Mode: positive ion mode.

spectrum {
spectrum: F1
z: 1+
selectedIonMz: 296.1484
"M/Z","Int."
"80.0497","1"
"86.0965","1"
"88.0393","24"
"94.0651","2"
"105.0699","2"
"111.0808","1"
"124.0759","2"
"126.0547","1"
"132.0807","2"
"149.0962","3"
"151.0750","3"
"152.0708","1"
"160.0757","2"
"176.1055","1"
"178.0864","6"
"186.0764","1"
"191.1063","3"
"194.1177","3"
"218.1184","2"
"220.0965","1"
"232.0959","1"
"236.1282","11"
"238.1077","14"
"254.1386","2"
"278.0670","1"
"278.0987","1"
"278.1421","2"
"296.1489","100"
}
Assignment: Ion C15H22NO5+, likely [M+H]+ of C15H21NO5; structure open. (p = 0.72). Retention 1.8 min.
Fragment ions: 88.0393 = C3H6NO2+ | 94.0651 = C6H8N+ | 105.0699 = C8H9+ | 124.0759 = C7H10NO+ | 132.0807 = C9H10N+ | 149.0962 = C10H13O+ | 151.0750 = C9H11O2+ | 160.0757 = C10H10NO+ | 178.0864 = C10H12NO2+ | 191.1063 = C12H15O2+ | 194.1177 = C11H16NO2+ | 218.1184 = C13H16NO2+ loss of C2H6O3 | 220.0965 = C12H14NO3+ loss of C3H8O2 | 236.1282 = C13H18NO3+ loss of C2H4O2 | 238.1077 = C12H16NO4+ loss of C3H6O | 254.1386 = C13H20NO4+ loss of C2H2O | 296.1489 = precursor

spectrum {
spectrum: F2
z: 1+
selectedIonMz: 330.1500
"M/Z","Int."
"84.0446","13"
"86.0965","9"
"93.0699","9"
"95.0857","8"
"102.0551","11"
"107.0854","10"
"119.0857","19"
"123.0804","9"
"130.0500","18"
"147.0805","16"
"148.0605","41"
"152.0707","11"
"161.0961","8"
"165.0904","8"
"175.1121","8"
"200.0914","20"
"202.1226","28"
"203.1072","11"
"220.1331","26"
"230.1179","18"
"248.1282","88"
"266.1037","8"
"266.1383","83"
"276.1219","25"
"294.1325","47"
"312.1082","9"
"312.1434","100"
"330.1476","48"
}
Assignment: Small ions: 152.0707 C8H10NO2+, 148.0605 C5H10NO4+, 130.0500 C5H8NO3+, 123.0804 C8H11O+, 119.0857 C9H11+, 107.0854 C8H11+, 102.0551 C4H8NO2+, 95.0857 C7H11+, 93.0699 C7H9+, 86.0965 C5H12N+, 84.0446 C4H6NO+. No confident formula. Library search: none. Retention 2.2 min.

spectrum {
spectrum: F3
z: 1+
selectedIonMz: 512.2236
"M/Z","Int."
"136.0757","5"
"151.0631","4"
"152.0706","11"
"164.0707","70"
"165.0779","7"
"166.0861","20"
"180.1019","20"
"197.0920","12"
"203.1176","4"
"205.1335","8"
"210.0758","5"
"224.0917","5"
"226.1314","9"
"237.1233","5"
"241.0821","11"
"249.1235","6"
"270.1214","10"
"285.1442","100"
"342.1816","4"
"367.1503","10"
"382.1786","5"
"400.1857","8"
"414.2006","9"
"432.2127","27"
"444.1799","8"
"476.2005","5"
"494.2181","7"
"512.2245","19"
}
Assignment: Small ions: 152.0706 C8H10NO2+. Ranked ion formulas (unconfirmed): C23H34N3O10+ (score 0.10, explains 90%). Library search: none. Retention 2.3 min.

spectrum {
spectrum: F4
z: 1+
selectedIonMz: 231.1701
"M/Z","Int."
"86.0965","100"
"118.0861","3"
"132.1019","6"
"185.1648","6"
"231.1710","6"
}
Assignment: [M+H]+ of C11H22N2O3; a weak lead is H-Ile-Val-OH, CCC(C)C(N)C(=O)NC(C(=O)O)C(C)C or something close to it. (p = 0.51). Retention 2.4 min.
Candidates for C11H22N2O3 [M+H]+, with the chance of each: 0.51 H-Ile-Val-OH, CCC(C)C(N)C(=O)NC(C(=O)O)C(C)C | 0.06 Leucylvaline, CC(C)CC(N)C(=O)NC(C(=O)O)C(C)C | 0.43 other
Fragment ions: 86.0965 = C5H12N+ | 132.1019 = C6H14NO2+ loss of C5H9NO | 185.1648 = C10H21N2O+ loss of CH2O2 | 231.1710 = precursor

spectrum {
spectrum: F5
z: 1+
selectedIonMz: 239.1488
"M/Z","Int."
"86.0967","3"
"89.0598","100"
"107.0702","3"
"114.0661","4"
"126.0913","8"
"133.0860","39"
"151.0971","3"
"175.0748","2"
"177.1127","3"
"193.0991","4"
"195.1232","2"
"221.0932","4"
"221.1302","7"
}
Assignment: [M+H]+ of C10H22O6, probably pentaethylene glycol, OCCOCCOCCOCCOCCO. Class: Organooxygen compounds. (p = 0.83). Retention 2.4 min.
Candidates for C10H22O6 [M+H]+, with the chance of each: 0.83 pentaethylene glycol, OCCOCCOCCOCCOCCO | 0.17 other
Fragment ions: 89.0598 = C4H9O2+ (*CCOCCO)

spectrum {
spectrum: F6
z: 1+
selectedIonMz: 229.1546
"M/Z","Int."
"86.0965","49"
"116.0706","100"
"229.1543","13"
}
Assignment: [M+H]+ of C11H20N2O3; a weak lead is H-Ile-Pro-OH, CCC(C)C(N)C(=O)N1CCCC1C(=O)O or something close to it. Class: Carboxylic acids and derivatives. (p = 0.67). Retention 2.5 min.
Candidates for C11H20N2O3 [M+H]+, with the chance of each: 0.42 H-Ile-Pro-OH, CCC(C)C(N)C(=O)N1CCCC1C(=O)O | 0.24 Leucylproline, CC(C)CC(N)C(=O)N1CCCC1C(=O)O | 0.34 other
Fragment ions: 86.0965 = C5H12N+ | 116.0706 = C5H10NO2+ | 229.1543 = precursor

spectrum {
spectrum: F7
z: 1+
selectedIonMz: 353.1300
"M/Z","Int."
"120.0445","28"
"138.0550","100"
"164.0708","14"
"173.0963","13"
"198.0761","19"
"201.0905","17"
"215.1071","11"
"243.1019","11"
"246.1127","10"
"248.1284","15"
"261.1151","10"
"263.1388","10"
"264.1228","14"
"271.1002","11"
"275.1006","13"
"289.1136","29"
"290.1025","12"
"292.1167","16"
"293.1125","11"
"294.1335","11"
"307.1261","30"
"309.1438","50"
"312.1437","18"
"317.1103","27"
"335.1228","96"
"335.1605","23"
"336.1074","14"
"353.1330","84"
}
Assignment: Reads as calcium adduct ion (CaC11H27N3O5S+). (p = 0.66). Retention 2.6 min.

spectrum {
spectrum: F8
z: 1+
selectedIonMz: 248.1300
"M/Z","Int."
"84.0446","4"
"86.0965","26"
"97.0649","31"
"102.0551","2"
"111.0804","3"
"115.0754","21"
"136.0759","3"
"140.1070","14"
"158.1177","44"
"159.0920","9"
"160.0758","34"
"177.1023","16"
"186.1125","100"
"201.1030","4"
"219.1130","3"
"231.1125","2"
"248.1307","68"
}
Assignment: Small ions: 158.1177 C8H16NO2+, 140.1070 C8H14NO+, 115.0754 C6H11O2+, 97.0649 C6H9O+, 86.0965 C5H12N+. No confident formula. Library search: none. Retention 2.7 min.

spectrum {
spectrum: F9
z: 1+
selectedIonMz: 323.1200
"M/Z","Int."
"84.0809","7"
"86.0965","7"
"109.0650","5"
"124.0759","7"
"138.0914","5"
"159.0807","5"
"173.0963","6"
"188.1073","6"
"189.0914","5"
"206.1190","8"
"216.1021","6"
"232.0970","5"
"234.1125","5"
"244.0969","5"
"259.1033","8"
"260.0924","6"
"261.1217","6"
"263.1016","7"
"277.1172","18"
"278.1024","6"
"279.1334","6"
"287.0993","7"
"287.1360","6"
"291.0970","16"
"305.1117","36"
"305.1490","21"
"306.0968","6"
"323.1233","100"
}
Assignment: Mass differences fit 2 H2O to 287.0993, CH2O2 + H2O to 259.1033. Small ions: 138.0914 C8H12NO+, 124.0759 C7H10NO+, 109.0650 C7H9O+, 86.0965 C5H12N+, 84.0809 C5H10N+. No confident formula. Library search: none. Retention 2.8 min.

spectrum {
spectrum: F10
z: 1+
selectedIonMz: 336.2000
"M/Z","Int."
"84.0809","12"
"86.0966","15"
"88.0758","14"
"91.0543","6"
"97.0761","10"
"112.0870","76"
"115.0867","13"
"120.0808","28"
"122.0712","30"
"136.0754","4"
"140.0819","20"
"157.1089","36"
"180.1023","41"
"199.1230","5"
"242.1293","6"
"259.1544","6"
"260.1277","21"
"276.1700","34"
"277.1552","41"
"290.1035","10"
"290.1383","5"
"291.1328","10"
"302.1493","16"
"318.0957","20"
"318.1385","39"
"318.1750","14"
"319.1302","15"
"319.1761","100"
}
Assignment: Small ions: 140.0819 C6H10N3O+, 122.0712 C6H8N3+, 120.0808 C8H10N+, 115.0867 C5H11N2O+, 112.0870 C5H10N3+, 97.0761 C5H9N2+, 91.0543 C7H7+, 88.0758 C4H10NO+, 86.0966 C5H12N+, 84.0809 C5H10N+. No confident formula. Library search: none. Retention 2.8 min.

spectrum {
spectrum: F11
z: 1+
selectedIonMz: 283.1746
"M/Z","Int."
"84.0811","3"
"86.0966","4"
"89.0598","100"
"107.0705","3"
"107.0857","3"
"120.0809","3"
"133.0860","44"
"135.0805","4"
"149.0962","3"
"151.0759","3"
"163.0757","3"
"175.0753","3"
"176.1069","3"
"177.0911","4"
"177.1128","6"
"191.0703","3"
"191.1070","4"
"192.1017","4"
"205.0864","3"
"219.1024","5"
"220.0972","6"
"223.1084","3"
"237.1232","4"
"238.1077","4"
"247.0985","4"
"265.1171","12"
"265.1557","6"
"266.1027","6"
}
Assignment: Ranked ion formulas (unconfirmed): C12H27O7+ (score 0.67, explains 42%). If right, neutral C12H26O7, [M+H]+. If C12H27O7+: fragment formulas: 177.1128 C8H17O4+, 89.0598 C4H9O2+. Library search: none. Retention 2.9 min.

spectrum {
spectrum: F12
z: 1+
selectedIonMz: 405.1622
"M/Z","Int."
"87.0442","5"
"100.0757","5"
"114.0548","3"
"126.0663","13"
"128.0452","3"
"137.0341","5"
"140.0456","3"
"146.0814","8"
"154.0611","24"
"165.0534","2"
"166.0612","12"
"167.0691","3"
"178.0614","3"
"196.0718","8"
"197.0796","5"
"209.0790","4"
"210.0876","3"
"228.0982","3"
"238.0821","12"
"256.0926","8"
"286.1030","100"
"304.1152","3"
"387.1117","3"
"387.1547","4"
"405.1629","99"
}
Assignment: Small ions: 154.0611 C6H8N3O2+, 146.0814 C6H12NO3+, 126.0663 C5H8N3O+, 100.0757 C5H10NO+, 87.0442 C4H7O2+. Ranked ion formulas (unconfirmed): C15H25N4O9+ (score 0.15, explains 93%). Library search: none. Retention 3.0 min.

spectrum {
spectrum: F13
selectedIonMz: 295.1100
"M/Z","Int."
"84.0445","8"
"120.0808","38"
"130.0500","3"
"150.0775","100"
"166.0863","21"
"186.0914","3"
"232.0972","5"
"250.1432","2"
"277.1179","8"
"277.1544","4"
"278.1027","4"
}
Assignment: Small ions: 150.0775 C6H8N5+, 120.0808 C8H10N+, 84.0445 C4H6NO+. No confident formula. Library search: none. Retention 3.0 min.

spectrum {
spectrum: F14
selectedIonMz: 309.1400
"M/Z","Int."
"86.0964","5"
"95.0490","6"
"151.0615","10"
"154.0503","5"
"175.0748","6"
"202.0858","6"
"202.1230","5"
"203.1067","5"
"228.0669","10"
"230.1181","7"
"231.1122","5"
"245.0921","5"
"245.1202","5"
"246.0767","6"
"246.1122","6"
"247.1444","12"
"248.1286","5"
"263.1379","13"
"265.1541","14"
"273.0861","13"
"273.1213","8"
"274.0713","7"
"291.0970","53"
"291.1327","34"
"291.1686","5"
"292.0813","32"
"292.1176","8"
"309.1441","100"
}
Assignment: Small ions: 151.0615 C6H7N4O+, 95.0490 C6H7O+, 86.0964 C5H12N+. No confident formula. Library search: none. Retention 3.0 min.

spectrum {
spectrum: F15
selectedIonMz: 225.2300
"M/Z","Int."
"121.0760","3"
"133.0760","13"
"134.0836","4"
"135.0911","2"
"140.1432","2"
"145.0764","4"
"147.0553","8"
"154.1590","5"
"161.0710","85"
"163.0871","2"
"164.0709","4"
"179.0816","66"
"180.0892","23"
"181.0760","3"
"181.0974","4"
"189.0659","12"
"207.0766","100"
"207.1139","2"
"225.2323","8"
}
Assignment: No confident formula. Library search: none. Retention 3.0 min.

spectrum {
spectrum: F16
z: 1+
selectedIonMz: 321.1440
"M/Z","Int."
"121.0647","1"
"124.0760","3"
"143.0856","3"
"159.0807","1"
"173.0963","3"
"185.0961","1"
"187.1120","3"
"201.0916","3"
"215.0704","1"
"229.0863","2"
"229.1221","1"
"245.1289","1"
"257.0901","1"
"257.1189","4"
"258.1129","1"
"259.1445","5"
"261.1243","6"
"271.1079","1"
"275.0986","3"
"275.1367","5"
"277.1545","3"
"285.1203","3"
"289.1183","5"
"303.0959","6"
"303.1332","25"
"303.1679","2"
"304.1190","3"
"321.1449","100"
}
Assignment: Ion formula C16H21N2O5+; adduct and structure open. A better scan would help confirm this. (p = 0.97). Retention 3.1 min.
Fragment ions: 121.0647 = C8H9O+ | 124.0760 = C7H10NO+ | 143.0856 = C11H11+ | 159.0807 = C11H11O+ | 173.0963 = C12H13O+ | 185.0961 = C13H13O+ | 187.1120 = C13H15O+ | 201.0916 = C13H13O2+ | 215.0704 = C13H11O3+ | 229.0863 = C14H13O3+ loss of C2H8N2O2 | 229.1221 = C15H17O2+ loss of CH4N2O3 | 245.1289 = C14H17N2O2+ loss of C2H4O3 | 258.1129 = C15H16NO3+ loss of CH5NO2 | 259.1445 = C15H19N2O2+ loss of CH2O3 | 261.1243 = C14H17N2O3+ loss of C2H4O2 | 271.1079 = C15H15N2O3+ loss of CH6O2 | 277.1545 = C15H21N2O3+ loss of CO2 | 289.1183 = C15H17N2O4+ loss of CH4O | 303.1332 = C16H19N2O4+ loss of H2O | 304.1190 = C16H18NO5+ loss of NH3 | 321.1449 = precursor

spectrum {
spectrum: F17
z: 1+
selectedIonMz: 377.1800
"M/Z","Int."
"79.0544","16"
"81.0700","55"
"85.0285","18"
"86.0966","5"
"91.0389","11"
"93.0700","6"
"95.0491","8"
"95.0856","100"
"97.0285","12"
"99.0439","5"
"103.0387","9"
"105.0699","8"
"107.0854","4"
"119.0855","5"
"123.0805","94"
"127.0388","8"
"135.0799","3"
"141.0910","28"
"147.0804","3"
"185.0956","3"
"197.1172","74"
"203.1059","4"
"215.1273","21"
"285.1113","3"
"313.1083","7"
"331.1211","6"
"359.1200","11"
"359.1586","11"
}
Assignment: Tentative composition C17H29O9+. (p = 0.83). Retention 3.1 min.
Fragment ions: 79.0544 = C6H7+ | 81.0700 = C6H9+ | 85.0285 = C4H5O2+ | 91.0389 = C3H7O3+ | 93.0700 = C7H9+ | 95.0491 = C6H7O+ | 95.0856 = C7H11+ | 97.0285 = C5H5O2+ | 99.0439 = C5H7O2+ | 103.0387 = C4H7O3+ | 105.0699 = C8H9+ | 107.0854 = C8H11+ | 119.0855 = C9H11+ | 123.0805 = C8H11O+ | 127.0388 = C6H7O3+ | 141.0910 = C8H13O2+ | 197.1172 = C11H17O3+ | 203.1059 = C13H15O2+ | 215.1273 = C11H19O4+

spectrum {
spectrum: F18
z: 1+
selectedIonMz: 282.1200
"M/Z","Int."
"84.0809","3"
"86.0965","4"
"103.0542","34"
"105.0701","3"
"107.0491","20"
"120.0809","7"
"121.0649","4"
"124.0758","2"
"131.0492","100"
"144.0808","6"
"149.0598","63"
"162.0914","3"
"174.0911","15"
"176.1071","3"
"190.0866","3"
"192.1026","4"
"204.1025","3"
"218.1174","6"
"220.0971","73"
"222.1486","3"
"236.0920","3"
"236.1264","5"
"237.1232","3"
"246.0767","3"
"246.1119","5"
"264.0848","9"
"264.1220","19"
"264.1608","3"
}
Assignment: Small ions: 144.0808 C10H10N+, 120.0809 C8H10N+, 107.0491 C7H7O+, 103.0542 C8H7+. No confident formula. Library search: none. Retention 3.1 min.

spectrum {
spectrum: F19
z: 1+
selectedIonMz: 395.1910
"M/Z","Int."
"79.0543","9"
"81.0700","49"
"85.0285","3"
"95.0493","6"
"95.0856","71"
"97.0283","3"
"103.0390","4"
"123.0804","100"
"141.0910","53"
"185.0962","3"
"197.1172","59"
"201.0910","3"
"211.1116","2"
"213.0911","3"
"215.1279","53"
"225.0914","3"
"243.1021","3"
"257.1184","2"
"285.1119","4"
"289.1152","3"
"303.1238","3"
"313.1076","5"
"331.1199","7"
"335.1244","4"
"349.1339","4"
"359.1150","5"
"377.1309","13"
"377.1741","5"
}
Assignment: Ion C17H31O10+, likely [M+H]+ of C17H30O10; structure open. (p = 0.85). Retention 3.1 min.
Fragment ions: 79.0543 = C6H7+ | 81.0700 = C6H9+ | 95.0493 = C6H7O+ | 95.0856 = C7H11+ | 123.0804 = C8H11O+ | 141.0910 = C8H13O2+ | 197.1172 = C11H17O3+ | 215.1279 = C11H19O4+

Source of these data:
Source given for the study: environmental samples
Mass spectrometer: Q Exactive
Sample: material: seawater dissolved organic matter; method: C18 reverse phase, positive ESI, Q Exactive; latitude and longitude as deposited: 34.85 N, 121.57 W; extract: PPL solid-phase extraction, methanol elution
Data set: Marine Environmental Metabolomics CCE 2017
